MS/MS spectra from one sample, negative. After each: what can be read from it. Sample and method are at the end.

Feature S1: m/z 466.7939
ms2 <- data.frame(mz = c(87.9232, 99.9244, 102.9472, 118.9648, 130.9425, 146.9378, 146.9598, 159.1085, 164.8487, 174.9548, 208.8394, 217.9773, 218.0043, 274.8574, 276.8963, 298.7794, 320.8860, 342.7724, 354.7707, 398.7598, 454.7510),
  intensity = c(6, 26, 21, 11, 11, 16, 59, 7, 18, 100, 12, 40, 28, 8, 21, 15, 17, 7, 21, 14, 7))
Likely inorganic or metal-containing ion. The spectrum may be mixed. RT 41 s. Collision energy 40.

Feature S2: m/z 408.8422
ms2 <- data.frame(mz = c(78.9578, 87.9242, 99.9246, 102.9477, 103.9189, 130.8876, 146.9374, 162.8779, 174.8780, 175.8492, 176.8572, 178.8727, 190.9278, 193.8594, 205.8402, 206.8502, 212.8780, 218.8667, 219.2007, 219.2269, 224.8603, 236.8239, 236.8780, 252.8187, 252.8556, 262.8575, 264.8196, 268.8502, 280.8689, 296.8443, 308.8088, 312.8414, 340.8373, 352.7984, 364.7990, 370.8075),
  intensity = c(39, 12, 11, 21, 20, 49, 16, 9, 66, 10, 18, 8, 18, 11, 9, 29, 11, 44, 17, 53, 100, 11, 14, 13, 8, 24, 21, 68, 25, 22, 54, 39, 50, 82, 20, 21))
Likely inorganic or metal-containing ion. The spectrum may be mixed. RT 44 s. Collision energy 40.

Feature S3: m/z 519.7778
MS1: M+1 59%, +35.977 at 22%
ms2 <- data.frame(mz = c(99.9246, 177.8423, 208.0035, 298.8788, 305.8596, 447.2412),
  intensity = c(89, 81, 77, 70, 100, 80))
Likely inorganic or metal-containing ion. RT 44 s. Collision energy 40.

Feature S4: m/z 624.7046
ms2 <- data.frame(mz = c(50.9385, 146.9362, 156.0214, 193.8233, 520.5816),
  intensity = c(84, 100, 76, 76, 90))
Likely inorganic or metal-containing ion. RT 45 s. Collision energy 40.

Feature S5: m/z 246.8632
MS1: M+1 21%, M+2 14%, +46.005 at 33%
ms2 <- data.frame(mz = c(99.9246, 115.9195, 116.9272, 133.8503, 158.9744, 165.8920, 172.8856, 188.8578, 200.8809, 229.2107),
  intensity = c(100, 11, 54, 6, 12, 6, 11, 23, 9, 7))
Likely inorganic or metal-containing ion. RT 45 s. Collision energy 40.

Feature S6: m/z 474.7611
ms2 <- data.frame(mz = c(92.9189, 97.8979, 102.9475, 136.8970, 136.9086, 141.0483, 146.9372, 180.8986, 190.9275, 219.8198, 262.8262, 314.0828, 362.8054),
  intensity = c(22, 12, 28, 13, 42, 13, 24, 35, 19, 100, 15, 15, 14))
Likely inorganic or metal-containing ion. The spectrum may be mixed. RT 45 s. Collision energy 40.

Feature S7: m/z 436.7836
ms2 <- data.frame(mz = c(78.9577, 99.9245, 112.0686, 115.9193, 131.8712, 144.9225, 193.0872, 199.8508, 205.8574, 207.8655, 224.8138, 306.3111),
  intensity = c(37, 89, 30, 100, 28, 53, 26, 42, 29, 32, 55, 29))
Likely inorganic or metal-containing ion. The spectrum may be mixed. RT 46 s. Collision energy 40.

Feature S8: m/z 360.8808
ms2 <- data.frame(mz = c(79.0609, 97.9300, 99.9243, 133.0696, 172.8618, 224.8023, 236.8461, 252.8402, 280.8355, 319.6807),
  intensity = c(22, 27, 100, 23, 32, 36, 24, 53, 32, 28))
Likely inorganic or metal-containing ion. RT 49 s. Collision energy 40.

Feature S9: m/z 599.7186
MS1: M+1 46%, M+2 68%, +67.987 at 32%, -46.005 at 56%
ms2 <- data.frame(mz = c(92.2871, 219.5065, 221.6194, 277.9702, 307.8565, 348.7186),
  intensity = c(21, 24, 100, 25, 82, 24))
Likely inorganic or metal-containing ion. This scan alone may not settle the call. RT 50 s. Collision energy 40.

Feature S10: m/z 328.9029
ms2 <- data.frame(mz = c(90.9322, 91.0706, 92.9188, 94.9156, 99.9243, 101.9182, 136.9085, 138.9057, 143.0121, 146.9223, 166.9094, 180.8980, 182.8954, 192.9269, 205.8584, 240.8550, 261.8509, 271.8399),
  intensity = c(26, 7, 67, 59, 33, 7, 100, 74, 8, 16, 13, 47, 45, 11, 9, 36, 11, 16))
Likely inorganic or metal-containing ion. The spectrum may be mixed. RT 50 s. Collision energy 40.

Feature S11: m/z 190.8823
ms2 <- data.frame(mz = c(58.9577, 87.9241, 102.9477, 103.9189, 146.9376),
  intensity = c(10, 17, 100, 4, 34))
Likely inorganic or metal-containing ion. The spectrum may be mixed. RT 52 s. Collision energy 40.

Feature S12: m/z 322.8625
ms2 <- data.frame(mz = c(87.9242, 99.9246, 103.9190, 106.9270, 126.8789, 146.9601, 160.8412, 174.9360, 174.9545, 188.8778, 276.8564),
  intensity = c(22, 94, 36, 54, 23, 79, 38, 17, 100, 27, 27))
Likely inorganic or metal-containing ion. The spectrum may be mixed. RT 60 s. Collision energy 40.

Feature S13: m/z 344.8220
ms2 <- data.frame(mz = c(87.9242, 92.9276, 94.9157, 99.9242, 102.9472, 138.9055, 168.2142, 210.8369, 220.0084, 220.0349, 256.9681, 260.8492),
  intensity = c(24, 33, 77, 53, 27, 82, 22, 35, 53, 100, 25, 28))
Likely inorganic or metal-containing ion. The spectrum may be mixed. RT 62 s. Collision energy 40.

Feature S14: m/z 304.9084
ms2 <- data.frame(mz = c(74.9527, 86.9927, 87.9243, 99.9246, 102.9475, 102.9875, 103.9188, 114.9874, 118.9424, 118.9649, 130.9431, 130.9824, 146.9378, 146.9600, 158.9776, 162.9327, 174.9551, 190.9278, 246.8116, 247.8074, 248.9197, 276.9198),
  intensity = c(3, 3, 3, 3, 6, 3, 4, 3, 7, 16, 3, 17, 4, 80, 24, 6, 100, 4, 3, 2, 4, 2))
Likely inorganic or metal-containing ion. The spectrum may be mixed. RT 67 s. Collision energy 40.

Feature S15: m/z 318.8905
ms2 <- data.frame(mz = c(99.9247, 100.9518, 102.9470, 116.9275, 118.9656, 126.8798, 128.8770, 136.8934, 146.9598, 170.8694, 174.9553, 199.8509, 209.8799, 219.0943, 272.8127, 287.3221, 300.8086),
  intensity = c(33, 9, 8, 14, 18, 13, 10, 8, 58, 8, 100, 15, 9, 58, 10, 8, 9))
Likely inorganic or metal-containing ion. RT 70 s. Collision energy 40.

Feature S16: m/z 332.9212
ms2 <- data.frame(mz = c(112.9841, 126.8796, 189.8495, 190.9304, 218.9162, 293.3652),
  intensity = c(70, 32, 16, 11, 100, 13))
Likely inorganic or metal-containing ion. The spectrum may be mixed. RT 75 s. Collision energy 40.

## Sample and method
Organism or sample type: Edwardsiella tarda
MS platform: Agilent 6470A
Run details: strain: ATCC 15947; time: 5 h; medium: M9 minimal medium; material: Bacterial cells; treatment: exogenous L-arginine; sample source: Wild-type
Data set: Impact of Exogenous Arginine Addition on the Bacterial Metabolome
